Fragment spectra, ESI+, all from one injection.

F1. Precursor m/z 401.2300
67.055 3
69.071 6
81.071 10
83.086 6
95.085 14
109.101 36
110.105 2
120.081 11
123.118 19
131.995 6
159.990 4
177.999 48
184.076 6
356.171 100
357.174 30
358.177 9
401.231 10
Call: Precursor loses C2H7N to 356.171. Small ions: 120.081 C8H10N+, 109.101 C8H13+, 95.085 C7H11+, 83.086 C6H11+, 81.071 C6H9+, 69.071 C5H9+. Observed at 282 s.

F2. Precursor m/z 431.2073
76.039 16
133.065 100 C9H9O+
134.068 13
159.118 2
219.176 2
339.273 5
Call: Ion formula probably C24H31O7+. A better scan would help confirm this. Estimated probability 0.88. Observed at 280 s.

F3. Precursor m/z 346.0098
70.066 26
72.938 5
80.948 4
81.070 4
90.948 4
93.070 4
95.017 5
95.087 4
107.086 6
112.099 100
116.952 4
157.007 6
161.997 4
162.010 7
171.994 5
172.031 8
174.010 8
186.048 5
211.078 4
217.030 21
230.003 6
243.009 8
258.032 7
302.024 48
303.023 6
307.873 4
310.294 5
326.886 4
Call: Small ions: 107.086 C8H11+, 70.066 C4H8N+. Observed at 280 s.

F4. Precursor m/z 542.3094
79.055 3
81.034 3
81.070 3
86.097 14 C5H12N+
94.066 3
96.045 3
104.108 7 C5H14NO+
114.067 5
122.061 3
143.131 2
144.067 2
146.983 2
152.072 3
174.078 4
184.073 100 C5H15NO4P+
264.268 49 C18H34N+
265.275 12
342.278 22 C23H36NO+
343.287 3
360.295 4
390.306 5
408.312 14
409.317 3
415.078 2
426.327 4
440.261 3
458.275 13
488.283 2
Call: Ion formula probably C24H49NO10P+. A better scan would help confirm this. Estimated probability 0.71. Observed at 282 s.

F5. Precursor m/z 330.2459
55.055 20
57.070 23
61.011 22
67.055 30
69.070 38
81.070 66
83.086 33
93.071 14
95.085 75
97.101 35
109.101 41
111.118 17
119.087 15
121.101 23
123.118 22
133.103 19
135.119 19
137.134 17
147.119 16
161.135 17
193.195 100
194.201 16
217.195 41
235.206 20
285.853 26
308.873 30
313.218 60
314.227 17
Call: Precursor loses NH3 to 313.218. Candidate ion formulas, none certain: C18H36NO2S+ 0.54. If right, neutral C18H35NO2S, [M+H]+. Under C18H36NO2S+: peaks explained: 313.218 C18H33O2S+, 235.206 C16H27O+, 217.195 C16H25+, 193.195 C14H25+, 121.101 C9H13+, 109.101 C8H13+, 97.101 C7H13+, 95.085 C7H11+, 93.071 C7H9+, 83.086 C6H11+, 81.070 C6H9+, 69.070 C5H9+, 67.055 C5H7+, 61.011 C2H5S+, 57.070 C4H9+, 55.055 C4H7+. Observed at 282 s.

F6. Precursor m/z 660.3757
81.071 4
110.060 54 C6H8NO+
121.102 4 C9H13+
133.102 4
135.117 4 C10H15+
147.118 3
159.118 4 C12H15+
161.134 4
177.129 4
184.076 13 C12H10NO+
192.105 12
199.150 4
201.166 5
211.151 10
215.181 7 C16H23+
229.161 11
239.181 3
295.244 4
297.225 4
321.263 25 C17H37O5+
322.265 4
339.268 57 C24H35O+
340.277 14 C24H36O+•
448.321 100 C30H42NO2+
449.324 42
466.332 22 C30H44NO3+
467.341 4
484.350 4
Call: Ion formula probably C36H54NO10+. Class: Steroids and steroid derivatives. Estimated probability 0.69. Observed at 282 s.

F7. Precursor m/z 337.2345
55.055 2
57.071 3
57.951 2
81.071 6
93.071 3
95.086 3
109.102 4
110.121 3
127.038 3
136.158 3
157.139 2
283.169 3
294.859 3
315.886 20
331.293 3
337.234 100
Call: Ion formula probably C18H34NaO4+. A better scan would help confirm this. Observed at 285 s.

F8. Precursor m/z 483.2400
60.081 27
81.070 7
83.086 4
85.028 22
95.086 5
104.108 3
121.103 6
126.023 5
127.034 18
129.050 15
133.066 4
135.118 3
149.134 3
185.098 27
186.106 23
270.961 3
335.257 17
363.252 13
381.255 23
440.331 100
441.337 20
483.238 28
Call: Small ions: 85.028 C4H5O2+, 81.070 C6H9+, 60.081 C3H10N+. Observed at 283 s.

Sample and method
Organism: Homo sapiens
Mass spectrometer: Q Exactive
Preparation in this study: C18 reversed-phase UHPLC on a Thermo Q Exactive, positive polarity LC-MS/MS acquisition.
Material: blood plasma
Method: C18 RP-UHPLC, positive mode, Q Exactive
Dataset: ONR HumanStudy
